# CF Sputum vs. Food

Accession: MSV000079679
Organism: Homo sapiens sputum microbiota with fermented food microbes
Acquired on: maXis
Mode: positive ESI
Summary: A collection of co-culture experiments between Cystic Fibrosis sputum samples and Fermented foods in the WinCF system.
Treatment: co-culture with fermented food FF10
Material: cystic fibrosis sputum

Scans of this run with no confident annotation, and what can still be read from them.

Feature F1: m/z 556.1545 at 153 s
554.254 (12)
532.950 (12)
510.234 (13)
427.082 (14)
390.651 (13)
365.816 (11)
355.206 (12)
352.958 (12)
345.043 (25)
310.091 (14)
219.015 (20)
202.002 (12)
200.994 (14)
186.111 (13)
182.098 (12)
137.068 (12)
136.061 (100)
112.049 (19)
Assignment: Best ion formula, uncertain: C20H27N7O10P+.
Structure candidates for C20H26N7O10P [M+H]+, most likely first: Cc1cn(C2CC(OP(=O)(O)OCC3OC(n4cnc5c(N)ncnc54)CC3O)C(CO)O2)c(=O)[nH]c1=O, p=42%; none of these, p=58%

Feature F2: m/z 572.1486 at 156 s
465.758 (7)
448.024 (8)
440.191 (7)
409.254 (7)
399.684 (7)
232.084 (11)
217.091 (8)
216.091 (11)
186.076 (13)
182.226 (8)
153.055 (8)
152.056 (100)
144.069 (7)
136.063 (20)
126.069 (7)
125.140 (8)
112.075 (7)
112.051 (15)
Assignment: Small ions: 153.055 C8H9O3+.

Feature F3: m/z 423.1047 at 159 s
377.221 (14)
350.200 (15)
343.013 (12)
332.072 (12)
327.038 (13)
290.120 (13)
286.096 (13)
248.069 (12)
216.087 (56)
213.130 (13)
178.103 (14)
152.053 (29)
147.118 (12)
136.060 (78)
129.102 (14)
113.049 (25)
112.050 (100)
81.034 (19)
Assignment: Small ions: 112.050 C4H6N3O+, 81.034 C5H5O+.

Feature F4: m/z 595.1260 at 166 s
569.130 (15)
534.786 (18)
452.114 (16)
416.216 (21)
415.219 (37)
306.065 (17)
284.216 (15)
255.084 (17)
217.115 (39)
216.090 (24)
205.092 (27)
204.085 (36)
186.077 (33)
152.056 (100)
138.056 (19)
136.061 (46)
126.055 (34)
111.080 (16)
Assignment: Small ions: 126.055 C6H8NO2+.

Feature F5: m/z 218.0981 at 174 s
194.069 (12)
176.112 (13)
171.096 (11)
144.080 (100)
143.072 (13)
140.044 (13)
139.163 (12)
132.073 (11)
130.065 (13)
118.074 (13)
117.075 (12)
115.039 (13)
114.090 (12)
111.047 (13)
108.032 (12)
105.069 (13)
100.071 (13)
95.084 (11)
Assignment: Small ions: 130.065 C9H8N+.

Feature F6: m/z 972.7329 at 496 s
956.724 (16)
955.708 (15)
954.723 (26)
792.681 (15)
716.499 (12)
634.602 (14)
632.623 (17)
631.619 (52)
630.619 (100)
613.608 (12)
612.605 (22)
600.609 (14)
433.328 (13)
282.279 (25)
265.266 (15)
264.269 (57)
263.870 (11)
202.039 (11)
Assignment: Likely formula C54H101NO13 ([M+H]+, ion C54H102NO13+). Likely class: Sphingolipids.

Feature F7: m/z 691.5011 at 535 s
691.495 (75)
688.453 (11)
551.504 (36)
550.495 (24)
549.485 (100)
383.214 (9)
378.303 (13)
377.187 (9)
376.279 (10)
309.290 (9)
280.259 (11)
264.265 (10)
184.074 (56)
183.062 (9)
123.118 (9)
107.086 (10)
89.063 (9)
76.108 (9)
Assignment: Small ions: 107.086 C8H11+.

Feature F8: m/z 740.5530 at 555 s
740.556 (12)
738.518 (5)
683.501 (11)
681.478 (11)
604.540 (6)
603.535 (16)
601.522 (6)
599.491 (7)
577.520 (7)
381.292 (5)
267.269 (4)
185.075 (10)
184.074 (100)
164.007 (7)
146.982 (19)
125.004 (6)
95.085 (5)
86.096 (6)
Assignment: Small ions: 95.085 C7H11+, 86.096 C5H12N+.

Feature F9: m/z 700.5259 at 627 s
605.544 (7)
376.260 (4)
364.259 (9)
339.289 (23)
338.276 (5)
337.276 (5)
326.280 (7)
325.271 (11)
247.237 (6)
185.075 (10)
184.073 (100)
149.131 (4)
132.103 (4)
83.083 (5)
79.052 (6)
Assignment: Best ion formula, uncertain: C39H75NO7P+. Likely class: Glycerophospholipids.

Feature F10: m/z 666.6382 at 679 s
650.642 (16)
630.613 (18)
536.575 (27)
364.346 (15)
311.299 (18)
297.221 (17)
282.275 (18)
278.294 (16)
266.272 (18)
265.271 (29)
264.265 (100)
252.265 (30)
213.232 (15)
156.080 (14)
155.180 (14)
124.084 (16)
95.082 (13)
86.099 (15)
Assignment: Best ion formula, uncertain: C42H84NO4+. Much of the strong signal is not assigned to this ion.

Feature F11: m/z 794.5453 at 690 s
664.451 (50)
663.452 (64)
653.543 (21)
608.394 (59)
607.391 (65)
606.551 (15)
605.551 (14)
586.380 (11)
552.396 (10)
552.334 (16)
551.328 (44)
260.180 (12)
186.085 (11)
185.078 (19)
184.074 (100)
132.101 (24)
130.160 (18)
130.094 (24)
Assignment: Small ions: 130.160 C8H20N+.

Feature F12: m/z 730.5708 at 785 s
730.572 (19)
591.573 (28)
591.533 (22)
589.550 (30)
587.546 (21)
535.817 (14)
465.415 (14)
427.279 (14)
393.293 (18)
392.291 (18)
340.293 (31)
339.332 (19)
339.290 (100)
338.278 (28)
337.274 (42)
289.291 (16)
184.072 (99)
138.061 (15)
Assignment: Best ion formula, uncertain: C41H81NO7P+. A better scan would help confirm this.

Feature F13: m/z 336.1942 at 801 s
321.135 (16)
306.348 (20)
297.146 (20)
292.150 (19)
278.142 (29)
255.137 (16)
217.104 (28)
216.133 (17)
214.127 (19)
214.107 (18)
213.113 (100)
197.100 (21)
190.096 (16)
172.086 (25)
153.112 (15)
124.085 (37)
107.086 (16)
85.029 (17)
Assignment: Small ions: 107.086 C8H11+, 85.029 C4H5O2+.
